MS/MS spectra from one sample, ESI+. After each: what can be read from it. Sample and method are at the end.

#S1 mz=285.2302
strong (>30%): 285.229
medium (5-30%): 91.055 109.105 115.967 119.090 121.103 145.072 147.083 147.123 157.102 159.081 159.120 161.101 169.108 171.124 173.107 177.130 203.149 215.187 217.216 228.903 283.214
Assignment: By mass alone: 91.055 C7H7+. Commonly read as 91.055 (benzyl or tropylium), though other structures fit. Retention time: 18.7 min.

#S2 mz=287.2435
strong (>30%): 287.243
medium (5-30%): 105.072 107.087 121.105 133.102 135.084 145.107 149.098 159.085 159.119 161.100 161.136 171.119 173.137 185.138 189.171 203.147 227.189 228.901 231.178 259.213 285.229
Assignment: Ion formula probably C14H31N4O2+. This spectrum alone may not be enough to confirm it. Some main peaks are unassigned, so the spectrum may be mixed. Retention time: 18.8 min.

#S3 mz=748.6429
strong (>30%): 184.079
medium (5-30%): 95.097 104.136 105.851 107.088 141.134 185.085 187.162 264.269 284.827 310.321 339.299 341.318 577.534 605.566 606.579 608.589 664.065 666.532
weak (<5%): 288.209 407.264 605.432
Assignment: Ion formula probably C46H86NO6+. Some main peaks are unassigned, so the spectrum may be mixed. Retention time: 19.1 min.

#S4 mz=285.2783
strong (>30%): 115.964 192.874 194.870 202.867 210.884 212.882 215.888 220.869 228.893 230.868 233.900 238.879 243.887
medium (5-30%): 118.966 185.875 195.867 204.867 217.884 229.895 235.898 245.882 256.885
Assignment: Likely inorganic or metal-containing ion. Retention time: 19.3 min.

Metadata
Mass spectrometer: maXis
Sample: run type: blank; method: aqueous extract, maXis
Dataset: Human dataset
Keywords: Human, Gastrointestinal tract
Repository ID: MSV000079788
